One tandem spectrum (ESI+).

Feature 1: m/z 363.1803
81.0701 22 C6H9+
93.0700 20 C7H9+
95.0857 22 C7H11+
105.0700 24 C8H9+
107.0856 23 C8H11+
109.0650 22 C7H9O+
119.0857 24 C9H11+
121.1012 19 C9H13+
133.1013 23 C10H13+
135.0804 19 C9H11O+
145.1015 21
157.1012 25 C12H13+
159.1168 26 C12H15+
161.0965 20 C11H13O+
171.1169 20 C13H15+
173.0964 20 C12H13O+
257.1538 23 C17H21O2+
299.1648 22 C19H23O3+ (CH2O2 + H2O lost)
303.1595 23 C18H23O4+ (C2H4O2 lost)
345.1697 28 C20H25O5+ (H2O lost)
345.2062 32
363.1784 100 C20H27O6+ (precursor)
ID: Ion C20H27O6+, likely [M+H]+ of C20H26O6; structure open. Retention time: 535 s.

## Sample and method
Source given for the study: environmental samples
MS platform: Q Exactive
Study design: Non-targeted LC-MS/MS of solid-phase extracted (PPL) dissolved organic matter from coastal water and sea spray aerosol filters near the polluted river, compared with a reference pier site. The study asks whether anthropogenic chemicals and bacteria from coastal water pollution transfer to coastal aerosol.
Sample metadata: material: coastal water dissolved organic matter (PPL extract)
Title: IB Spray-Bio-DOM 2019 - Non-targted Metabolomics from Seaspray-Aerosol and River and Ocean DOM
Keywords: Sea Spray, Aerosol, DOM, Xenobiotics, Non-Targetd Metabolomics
